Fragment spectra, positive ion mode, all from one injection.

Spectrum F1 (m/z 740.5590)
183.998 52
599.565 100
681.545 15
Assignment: Ion formula probably C42H79NO7P+. This scan alone may not settle the call. Confidence 0.79. It comes off at 51.6 min.
Annotated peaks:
m/z 599.565 C40H73NO2+•
m/z 681.545 C40H76NO5P+•

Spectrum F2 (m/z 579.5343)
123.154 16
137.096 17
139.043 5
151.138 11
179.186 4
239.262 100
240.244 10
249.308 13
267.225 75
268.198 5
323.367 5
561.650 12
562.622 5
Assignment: The ion is C37H71O4+. This scan alone may not settle the call. It comes off at 52.1 min.

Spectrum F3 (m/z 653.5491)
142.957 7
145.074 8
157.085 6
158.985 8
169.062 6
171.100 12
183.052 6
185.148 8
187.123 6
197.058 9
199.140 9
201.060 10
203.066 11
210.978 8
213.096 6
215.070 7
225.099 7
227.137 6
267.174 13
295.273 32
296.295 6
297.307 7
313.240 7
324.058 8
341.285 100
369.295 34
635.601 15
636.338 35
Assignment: The ion is C43H73O4+. This scan alone may not settle the call. It comes off at 51.7 min.

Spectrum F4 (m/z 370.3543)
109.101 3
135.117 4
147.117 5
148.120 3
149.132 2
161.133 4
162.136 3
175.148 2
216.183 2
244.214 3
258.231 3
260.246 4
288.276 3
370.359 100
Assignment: The ion is C27H45+. What was isolated is the M+1 isotope of that ion. It comes off at 51.6 min.

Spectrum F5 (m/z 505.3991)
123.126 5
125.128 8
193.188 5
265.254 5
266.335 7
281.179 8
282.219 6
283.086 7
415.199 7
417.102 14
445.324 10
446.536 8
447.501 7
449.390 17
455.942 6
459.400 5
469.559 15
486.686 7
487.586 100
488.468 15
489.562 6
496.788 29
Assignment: Reads as siloxane background ion. This scan alone may not settle the call. Confidence 0.93. It comes off at 51.9 min.

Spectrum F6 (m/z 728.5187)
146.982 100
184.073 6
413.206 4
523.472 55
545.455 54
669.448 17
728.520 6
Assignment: Likely formula C38H76NO8P ([M+Na]+, ion C38H76NNaO8P+). Class: Glycerophospholipids. Confidence 0.90. It comes off at 51.6 min.
Annotated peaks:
m/z 146.982 C2H5NaO4P+
m/z 413.206 C19H35NaO6P+
m/z 523.472 C33H63O4+
m/z 669.448 C35H67NaO8P+ (loss of C3H9N)
m/z 728.520 precursor

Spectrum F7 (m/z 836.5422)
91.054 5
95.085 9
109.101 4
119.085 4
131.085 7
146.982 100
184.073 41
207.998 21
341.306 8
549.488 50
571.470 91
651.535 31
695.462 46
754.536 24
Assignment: Ion formula probably C46H79NO10P+. Confidence 0.78. It comes off at 52.1 min.
Annotated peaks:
m/z 91.054 C7H7+
m/z 95.085 C7H11+
m/z 109.101 C8H13+
m/z 119.085 C9H11+
m/z 131.085 C10H11+
m/z 184.073 C5H15NO4P+
m/z 341.306 C21H41O3+
m/z 549.488 C35H65O4+
m/z 571.470 C37H63O4+
m/z 651.535 C43H71O4+ (loss of C3H8NO6P)
m/z 695.462 C39H68O8P+ (loss of C7H11NO2)
m/z 754.536 C42H77NO8P+ (loss of C4H2O2)

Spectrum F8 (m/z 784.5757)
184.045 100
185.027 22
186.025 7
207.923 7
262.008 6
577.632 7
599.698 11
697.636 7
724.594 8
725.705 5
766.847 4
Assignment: Ion formula probably C44H81NO8P+. What was isolated is the M+2 isotope of that ion. It comes off at 51.8 min.

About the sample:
Organism: Homo sapiens
Instrument: LTQ Orbitrap Velos
Method: lipidomics, positive mode
Material: Calu-3 2B4 cells
Time: 0 hours
Treatment: MERS-CoV delta4b mutant infection
Dataset: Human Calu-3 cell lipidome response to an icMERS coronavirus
